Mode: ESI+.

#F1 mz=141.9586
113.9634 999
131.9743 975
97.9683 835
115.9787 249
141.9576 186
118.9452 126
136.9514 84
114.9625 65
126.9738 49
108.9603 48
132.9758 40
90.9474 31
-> Likely inorganic or metal-containing ion. Elutes at 670 s.

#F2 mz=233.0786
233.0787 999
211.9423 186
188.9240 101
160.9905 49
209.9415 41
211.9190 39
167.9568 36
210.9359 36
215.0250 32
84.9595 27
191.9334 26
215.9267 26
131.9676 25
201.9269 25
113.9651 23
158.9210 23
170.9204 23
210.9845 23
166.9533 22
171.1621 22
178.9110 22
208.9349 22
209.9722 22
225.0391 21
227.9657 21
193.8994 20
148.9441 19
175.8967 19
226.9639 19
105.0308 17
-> Tentative composition C11H14NaO4+. Another ion of the same compound would help confirm this. Elutes at 672 s.

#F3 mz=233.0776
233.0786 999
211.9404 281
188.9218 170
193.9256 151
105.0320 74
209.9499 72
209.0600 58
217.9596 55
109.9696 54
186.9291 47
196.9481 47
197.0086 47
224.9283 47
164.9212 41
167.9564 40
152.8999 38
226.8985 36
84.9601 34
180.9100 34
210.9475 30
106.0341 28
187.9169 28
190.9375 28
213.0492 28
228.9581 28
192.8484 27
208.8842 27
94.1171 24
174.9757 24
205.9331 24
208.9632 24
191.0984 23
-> Tentative composition C11H14NaO4+. Another ion of the same compound would help confirm this. Elutes at 673 s.

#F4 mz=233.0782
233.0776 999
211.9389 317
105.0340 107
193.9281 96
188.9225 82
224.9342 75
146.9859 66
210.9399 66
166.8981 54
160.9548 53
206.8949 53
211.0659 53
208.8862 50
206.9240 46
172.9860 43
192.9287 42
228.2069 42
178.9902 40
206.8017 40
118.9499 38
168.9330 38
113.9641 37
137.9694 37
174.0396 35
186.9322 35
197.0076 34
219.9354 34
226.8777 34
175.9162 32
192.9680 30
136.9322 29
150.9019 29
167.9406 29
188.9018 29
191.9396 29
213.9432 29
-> Tentative composition C11H14NaO4+. Another ion of the same compound would help confirm this. Elutes at 674 s.

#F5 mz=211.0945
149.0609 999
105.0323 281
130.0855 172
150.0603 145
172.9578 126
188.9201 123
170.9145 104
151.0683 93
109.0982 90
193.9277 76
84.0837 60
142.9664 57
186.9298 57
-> Tentative composition C9H16NaO4+. This spectrum alone may not be enough to confirm it. Elutes at 678 s.

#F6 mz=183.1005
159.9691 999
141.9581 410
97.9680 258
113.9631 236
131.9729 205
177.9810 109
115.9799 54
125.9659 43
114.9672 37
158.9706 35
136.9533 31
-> Likely inorganic or metal-containing ion. Elutes at 688 s.

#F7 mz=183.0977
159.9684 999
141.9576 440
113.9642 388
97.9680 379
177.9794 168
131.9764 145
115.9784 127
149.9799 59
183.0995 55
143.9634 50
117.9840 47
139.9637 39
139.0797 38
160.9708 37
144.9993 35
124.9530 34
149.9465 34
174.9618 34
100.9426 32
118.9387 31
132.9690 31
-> Likely inorganic or metal-containing ion. Elutes at 696 s.

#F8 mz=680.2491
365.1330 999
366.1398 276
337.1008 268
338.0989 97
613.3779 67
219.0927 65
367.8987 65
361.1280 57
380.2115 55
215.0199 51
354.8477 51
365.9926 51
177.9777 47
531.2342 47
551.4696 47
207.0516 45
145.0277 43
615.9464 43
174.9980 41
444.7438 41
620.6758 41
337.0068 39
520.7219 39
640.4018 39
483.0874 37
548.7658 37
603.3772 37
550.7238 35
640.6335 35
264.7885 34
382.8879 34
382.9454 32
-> Tentative composition C35H35N8O5S+. The selected precursor is its M+1 isotope peak. Elutes at 700 s.

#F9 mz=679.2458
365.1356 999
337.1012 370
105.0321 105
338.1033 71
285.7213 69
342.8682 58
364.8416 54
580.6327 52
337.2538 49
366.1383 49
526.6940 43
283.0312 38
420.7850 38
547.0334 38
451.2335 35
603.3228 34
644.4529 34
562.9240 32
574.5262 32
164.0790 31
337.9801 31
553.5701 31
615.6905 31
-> Tentative composition C35H35N8O5S+. This scan alone may not settle the call. Elutes at 702 s.
Candidates for C35H34N8O5S [M+H]+, with the chance of each: [C-]#[N+]C(=Cc1cc2c(s1)-c1ccc(N(C)CCOC(=O)NCc3ccc(COc4nc(N)nc5nc[nH]c45)cc3)cc1C2(C)C)C(=O)OC, p=13% | COC(=O)C(C#N)=Cc1cc2c(s1)-c1ccc(N(C)CCOC(=O)NCc3ccc(COc4nc(N)nc5nc[nH]c45)cc3)cc1C2(C)C, p=7% | none of these, p=80%

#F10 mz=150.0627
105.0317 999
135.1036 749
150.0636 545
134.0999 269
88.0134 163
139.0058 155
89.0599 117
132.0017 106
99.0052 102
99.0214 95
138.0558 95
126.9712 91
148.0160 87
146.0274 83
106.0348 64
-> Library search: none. No confident formula. Elutes at 710 s.

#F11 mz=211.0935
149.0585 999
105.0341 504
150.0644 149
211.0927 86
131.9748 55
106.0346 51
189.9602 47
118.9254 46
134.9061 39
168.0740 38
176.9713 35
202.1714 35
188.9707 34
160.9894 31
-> Tentative composition C9H16NaO4+. This scan alone may not settle the call. Elutes at 713 s.

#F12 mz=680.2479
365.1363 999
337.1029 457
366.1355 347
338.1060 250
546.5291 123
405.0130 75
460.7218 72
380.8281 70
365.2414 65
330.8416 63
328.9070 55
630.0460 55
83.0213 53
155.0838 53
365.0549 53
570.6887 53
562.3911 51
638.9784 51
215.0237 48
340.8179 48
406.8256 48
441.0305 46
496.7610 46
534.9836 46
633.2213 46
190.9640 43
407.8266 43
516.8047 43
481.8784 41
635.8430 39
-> Tentative composition C35H35N8O5S+. The selected precursor is its M+1 isotope peak. Elutes at 713 s.

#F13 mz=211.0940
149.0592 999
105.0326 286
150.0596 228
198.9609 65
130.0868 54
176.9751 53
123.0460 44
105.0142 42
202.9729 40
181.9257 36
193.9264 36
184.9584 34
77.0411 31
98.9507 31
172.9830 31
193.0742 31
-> Tentative composition C9H16NaO4+. This scan alone may not settle the call. Elutes at 735 s.

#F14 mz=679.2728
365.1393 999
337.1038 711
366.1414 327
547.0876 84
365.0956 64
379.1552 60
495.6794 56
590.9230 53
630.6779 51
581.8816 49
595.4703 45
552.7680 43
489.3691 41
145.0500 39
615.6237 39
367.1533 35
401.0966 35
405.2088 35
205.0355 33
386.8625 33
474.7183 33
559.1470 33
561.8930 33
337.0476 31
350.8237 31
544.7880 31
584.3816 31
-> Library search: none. Candidate ion formulas, none certain: C35H44NaO12+, score 0.17. Elutes at 753 s.

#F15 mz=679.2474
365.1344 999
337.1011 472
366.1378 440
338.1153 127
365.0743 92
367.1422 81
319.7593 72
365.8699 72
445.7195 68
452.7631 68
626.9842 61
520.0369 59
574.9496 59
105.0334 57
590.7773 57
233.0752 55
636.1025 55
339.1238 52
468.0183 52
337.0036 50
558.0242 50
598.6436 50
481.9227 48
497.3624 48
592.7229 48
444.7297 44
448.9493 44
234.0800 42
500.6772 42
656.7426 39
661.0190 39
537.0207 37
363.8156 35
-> Likely formula C35H34N8O5S ([M+H]+, ion C35H35N8O5S+). This scan alone may not settle the call. Elutes at 776 s.
Candidates for C35H34N8O5S [M+H]+, with the chance of each: [C-]#[N+]C(=Cc1cc2c(s1)-c1ccc(N(C)CCOC(=O)NCc3ccc(COc4nc(N)nc5nc[nH]c45)cc3)cc1C2(C)C)C(=O)OC, p=22% | COC(=O)C(C#N)=Cc1cc2c(s1)-c1ccc(N(C)CCOC(=O)NCc3ccc(COc4nc(N)nc5nc[nH]c45)cc3)cc1C2(C)C, p=11% | none of these, p=67%

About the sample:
Source: Homo sapiens
MS platform: maXis
Sample: material: feces
Study: Danone fermentation study
